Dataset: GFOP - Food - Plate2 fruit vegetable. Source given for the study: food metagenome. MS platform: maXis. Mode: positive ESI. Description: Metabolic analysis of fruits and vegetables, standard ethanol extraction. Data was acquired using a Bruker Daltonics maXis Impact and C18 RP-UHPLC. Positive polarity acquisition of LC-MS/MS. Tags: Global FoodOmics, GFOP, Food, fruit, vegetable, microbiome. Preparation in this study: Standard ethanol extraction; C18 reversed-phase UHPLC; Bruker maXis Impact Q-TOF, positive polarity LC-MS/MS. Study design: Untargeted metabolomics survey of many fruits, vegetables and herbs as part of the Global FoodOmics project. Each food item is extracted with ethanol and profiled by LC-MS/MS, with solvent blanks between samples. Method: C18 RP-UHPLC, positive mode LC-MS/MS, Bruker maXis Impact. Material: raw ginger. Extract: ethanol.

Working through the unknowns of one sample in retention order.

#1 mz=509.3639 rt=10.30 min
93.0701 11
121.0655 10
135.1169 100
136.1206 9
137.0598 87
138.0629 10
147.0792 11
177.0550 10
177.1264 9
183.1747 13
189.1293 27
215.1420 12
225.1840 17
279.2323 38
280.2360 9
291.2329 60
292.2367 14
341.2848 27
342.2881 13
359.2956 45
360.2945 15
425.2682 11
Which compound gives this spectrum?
Small ions: 135.1169 C10H15+, 121.0655 C8H9O+, 93.0701 C7H9+.

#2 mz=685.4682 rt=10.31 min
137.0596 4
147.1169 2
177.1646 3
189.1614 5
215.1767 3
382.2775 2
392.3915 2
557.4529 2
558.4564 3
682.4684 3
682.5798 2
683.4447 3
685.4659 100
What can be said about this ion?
Ion formula C39H66NaO8+; adduct and structure open. Another ion of the same compound would help confirm this.

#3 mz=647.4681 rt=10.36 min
145.0290 11 C9H5O2+
177.0551 100 C10H9O3+
178.0589 8
195.0658 3
645.4712 11
647.4662 11 C42H63O5+ (precursor)
Best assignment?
Best ion formula, uncertain: C42H63O5+. Confidence 0.73.

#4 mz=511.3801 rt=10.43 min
107.0865 3
109.1021 4
135.1170 6 C10H15+
137.0602 100
138.0630 12
183.1750 3
293.2509 3
319.2596 2
375.3268 2
508.5823 15
509.5875 7
What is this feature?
Best ion formula, uncertain: C33H51O4+. Confidence 0.51.

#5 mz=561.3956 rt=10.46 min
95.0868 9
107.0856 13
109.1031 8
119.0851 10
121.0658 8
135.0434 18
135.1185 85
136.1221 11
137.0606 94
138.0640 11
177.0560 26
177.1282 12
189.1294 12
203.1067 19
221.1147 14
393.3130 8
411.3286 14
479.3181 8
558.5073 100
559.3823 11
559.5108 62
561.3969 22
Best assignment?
Small ions: 121.0658 C8H9O+, 107.0856 C8H11+.

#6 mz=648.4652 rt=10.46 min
137.0597 18
145.0293 19 C9H5O2+
177.0556 100 C10H9O3+
191.1773 18
248.2006 74 C16H26NO+
249.2050 16
254.1169 11
262.2158 13
272.1269 29
276.1961 24 C17H26NO2+
286.1467 15
337.1048 18
426.2677 34
427.2689 11
470.4023 26 C31H52NO2+
476.3155 20 C31H42NO3+
494.3284 53 C31H44NO4+
495.3285 21
630.4547 17 C41H60NO4+ loss of H2O
645.4721 15
646.4595 14
648.4662 29
Identity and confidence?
Best ion formula, uncertain: C41H62NO5+. Confidence 0.72.

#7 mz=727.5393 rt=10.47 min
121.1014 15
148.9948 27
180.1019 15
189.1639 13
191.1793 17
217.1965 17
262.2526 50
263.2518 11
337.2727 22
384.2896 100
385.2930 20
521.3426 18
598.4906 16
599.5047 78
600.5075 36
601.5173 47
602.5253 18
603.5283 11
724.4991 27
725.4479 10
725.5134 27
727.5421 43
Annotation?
Small ions: 121.1014 C9H13+.

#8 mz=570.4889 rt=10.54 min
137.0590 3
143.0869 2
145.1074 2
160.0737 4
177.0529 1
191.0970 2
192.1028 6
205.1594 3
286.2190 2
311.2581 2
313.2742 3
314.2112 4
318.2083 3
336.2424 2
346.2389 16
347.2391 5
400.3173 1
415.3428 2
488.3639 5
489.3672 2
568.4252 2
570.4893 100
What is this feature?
Not annotated.

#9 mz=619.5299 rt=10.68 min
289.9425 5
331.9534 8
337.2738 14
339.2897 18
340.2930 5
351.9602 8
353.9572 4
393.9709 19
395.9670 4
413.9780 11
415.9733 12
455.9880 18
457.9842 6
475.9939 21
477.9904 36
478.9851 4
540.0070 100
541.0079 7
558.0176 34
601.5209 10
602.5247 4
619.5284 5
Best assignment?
Best ion formula, uncertain: C39H71O5+. Some main peaks are unassigned, so the spectrum may be mixed.

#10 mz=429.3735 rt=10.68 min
137.0596 15
149.0977 12
151.0763 15 C9H11O2+
163.1116 16 C11H15O+
165.0540 8
165.0916 100 C10H13O2+
166.0939 11
167.0702 34
175.1127 7 C12H15O+
177.0925 24
179.1066 7 C11H15O2+
191.1068 16 C12H15O2+
193.0867 9
205.1222 21 C13H17O2+
219.1384 9 C14H19O2+
233.1538 8 C15H21O2+
307.2273 20
321.2442 7
349.2756 15
361.2713 24
373.2746 8
429.3734 18 C29H49O2+ (precursor)
Best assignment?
Ion formula C29H49O2+; adduct and structure open. Likely class: Prenol lipids. A better scan would help confirm this. Confidence 0.94.
Ranked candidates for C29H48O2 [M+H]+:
- C=C(C)CCCC(C)CCCC(C)CCCC1(C)CCc2c(C)c(O)c(C)c(C)c2O1 (0.30)
- C=C(C)C(CCC(C)CCCC(C)C)CCC1(C)CCc2c(C)c(O)c(C)c(C)c2O1 (0.03)
- none of these (0.67)

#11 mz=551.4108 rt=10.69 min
81.0698 3
95.0876 6
107.0869 3
109.1031 7
121.1032 3
122.0365 3
123.0857 3
123.1147 3
135.1157 3
137.0597 100
137.1325 6 C10H17+
138.0631 7
147.1174 9 C11H15+
155.1429 4
179.0735 4
197.1554 3
203.1778 6
262.2558 14
280.2601 3
282.2754 5
289.2244 3
343.2271 6 C22H31O3+
Which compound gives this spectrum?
Best ion formula, uncertain: C36H55O4+. Confidence 0.83.

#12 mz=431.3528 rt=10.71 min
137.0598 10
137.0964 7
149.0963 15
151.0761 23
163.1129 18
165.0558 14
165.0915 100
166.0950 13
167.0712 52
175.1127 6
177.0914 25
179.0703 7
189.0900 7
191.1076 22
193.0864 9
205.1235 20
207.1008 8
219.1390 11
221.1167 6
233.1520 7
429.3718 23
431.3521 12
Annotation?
Ranked ion formulas (unconfirmed): C28H47O3+ (77% of fragment height). Assuming C28H47O3+: fragments: 219.1390 C14H19O2+, 205.1235 C13H17O2+, 193.0864 C11H13O3+, 191.1076 C12H15O2+, 179.0703 C10H11O3+, 177.0914 C11H13O2+, 175.1127 C12H15O+, 167.0712 C9H11O3+, 165.0915 C10H13O2+, 165.0558 C9H9O3+, 163.1129 C11H15O+, 151.0761 C9H11O2+, 149.0963 C10H13O+, 137.0964 C9H13O+.

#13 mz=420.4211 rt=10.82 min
91.0540 5 C7H7+
93.0698 9 C7H9+
100.0762 6 C5H10NO+
107.0860 19 C8H11+
109.1011 10 C8H13+
135.1173 19 C10H15+
137.1331 6 C10H17+
168.1379 7 C10H18NO+
286.3085 5
326.3410 7
334.3463 7 C23H44N+ loss of C5H10O
336.3263 21 C22H42NO+ loss of C6H12
337.3344 6
348.3545 5
352.3568 9 C23H46NO+ loss of C5H8
360.3636 7 C25H46N+ loss of C3H8O
362.3795 32 C25H48N+ loss of C3H6O
363.3834 15
364.3578 23 C24H46NO+ loss of C4H8
365.3599 7
402.4145 8
420.4205 100 C28H54NO+ (precursor)
Identity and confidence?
Best ion formula, uncertain: C28H54NO+. Confidence 0.68.

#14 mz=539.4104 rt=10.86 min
107.0854 5 C8H11+
109.1017 3
119.0866 2
122.0342 3
123.1154 2
135.1173 7 C10H15+
137.0600 100
137.1334 3
138.0638 9
151.0766 3
177.0875 2
211.2042 3
281.2988 7
282.2795 35
283.2836 6
299.3091 10
321.2811 3
399.2817 3
403.3532 3
416.3640 3
536.6056 4
537.2427 3
Best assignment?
Best ion formula, uncertain: C35H55O4+. Confidence 0.64.

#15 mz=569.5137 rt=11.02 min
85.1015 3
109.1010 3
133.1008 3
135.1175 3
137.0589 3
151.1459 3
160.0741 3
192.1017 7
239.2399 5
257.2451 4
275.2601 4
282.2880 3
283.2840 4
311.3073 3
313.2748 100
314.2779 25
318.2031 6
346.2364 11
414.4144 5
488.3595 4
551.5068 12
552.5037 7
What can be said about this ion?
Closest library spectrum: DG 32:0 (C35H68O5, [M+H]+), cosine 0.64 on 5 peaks; too weak to name it. Ranked ion formulas (unconfirmed): C35H69O5+ (41% of fragment height). If right, neutral C35H68O5, [M+H]+. Assuming C35H69O5+: fragment formulas: 551.5068 C35H67O4+, 313.2748 C19H37O3+.

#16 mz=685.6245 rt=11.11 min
105.0706 12 C8H9+
131.0855 9 C10H11+
137.0591 10
145.1015 4
149.0974 19 C10H13O+
163.0770 5
261.1841 3
355.2993 8 C25H39O+
384.3264 60 C26H42NO+
385.3297 18
386.3429 100 C26H44NO+
387.3459 26
388.3553 3
401.3537 18 C26H45N2O+
402.3584 7
403.3698 19 C26H47N2O+
404.3699 5
406.3650 4
513.2589 7
569.3214 5
667.6168 18 C44H79N2O2+ loss of H2O
668.6195 7
Identity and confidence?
Best ion formula, uncertain: C44H81N2O3+. Confidence 0.59.
Ranked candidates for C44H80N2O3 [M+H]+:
- CCCCCCCCCCCCCCCCCC(=O)NCc1cccc(CNC(=O)CCCCCCCCCCC(O)CCCCCC)c1 (0.26)
- none of these (0.74)

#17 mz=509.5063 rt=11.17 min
226.2147 7
253.2666 12
254.2489 100 C16H32NO+
255.2511 24
256.2550 3
271.2752 21 C16H35N2O+
272.2830 5
281.2988 16
282.2799 92 C18H36NO+
283.2816 20
284.2923 5
299.3059 23 C18H39N2O+
300.3143 5
310.3142 6
327.3493 3
492.5518 4
506.5316 4
507.3343 6
509.5008 6 C32H65N2O2+ (precursor)
Best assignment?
[M+H]+ of C32H64N2O2; a weak lead is N-[2-(tetradecanoylamino)ethyl]hexadecanamide, CCCCCCCCCCCCCCCC(=O)NCCNC(=O)CCCCCCCCCCCCC or something close to it. Likely class: Fatty Acyls. Confidence 0.50.
Ranked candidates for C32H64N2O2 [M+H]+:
- N-[2-(tetradecanoylamino)ethyl]hexadecanamide, CCCCCCCCCCCCCCCC(=O)NCCNC(=O)CCCCCCCCCCCCC (0.50)
- none of these (0.50)

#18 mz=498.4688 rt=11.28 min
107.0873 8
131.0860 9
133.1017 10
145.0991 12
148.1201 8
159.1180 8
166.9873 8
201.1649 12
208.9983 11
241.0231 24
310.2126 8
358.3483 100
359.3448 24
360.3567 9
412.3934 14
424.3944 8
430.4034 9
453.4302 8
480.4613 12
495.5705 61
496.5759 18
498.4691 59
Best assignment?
Best ion formula, uncertain: C34H60NO+.

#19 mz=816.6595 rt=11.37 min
245.2283 5
262.2530 27 C18H32N+
263.2387 12 C18H31O+
280.2647 41 C18H34NO+
281.2565 5
298.2742 18 C18H36NO2+
316.2869 5 C18H38NO3+
356.3554 11
357.3570 6
420.2803 5
600.5761 5
618.5825 22 C40H76NO3+
619.5926 12
636.5938 100 C40H78NO4+
637.6022 39
638.6016 13 C44H78O2+•
654.6032 61 C40H80NO5+
655.6093 31
656.6154 4
813.6144 4
814.5355 21
815.0383 12
Annotation?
A weak lead: HexCer 40:1;O4, C46H89NO10, [M+H]+. Confidence 0.67.

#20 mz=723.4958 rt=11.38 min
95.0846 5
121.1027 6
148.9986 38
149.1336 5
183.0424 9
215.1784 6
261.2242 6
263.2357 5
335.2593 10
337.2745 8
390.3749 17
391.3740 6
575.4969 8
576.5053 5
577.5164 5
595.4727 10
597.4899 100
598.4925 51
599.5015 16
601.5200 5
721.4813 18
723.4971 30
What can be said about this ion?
Ion formula C39H73NaO8P+; adduct and structure open. Another ion of the same compound would help confirm this.

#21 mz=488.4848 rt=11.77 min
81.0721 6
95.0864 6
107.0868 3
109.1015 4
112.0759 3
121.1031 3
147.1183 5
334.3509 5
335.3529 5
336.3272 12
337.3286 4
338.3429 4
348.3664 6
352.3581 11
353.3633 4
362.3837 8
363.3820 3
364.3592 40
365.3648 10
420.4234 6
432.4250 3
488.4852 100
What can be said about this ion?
Ranked ion formulas (unconfirmed): C33H62NO+ (48% of fragment height). Assuming C33H62NO+: fragments: 364.3592 C24H46NO+, 352.3581 C23H46NO+, 338.3429 C22H44NO+, 336.3272 C22H42NO+, 112.0759 C6H10NO+, 109.1015 C8H13+, 95.0864 C7H11+. Mass differences fit C5H8 to 420.4234.

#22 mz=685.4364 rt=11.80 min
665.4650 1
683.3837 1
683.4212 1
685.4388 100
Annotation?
Ion formula C42H63NaO4P+; adduct and structure open. Another ion of the same compound would help confirm this.
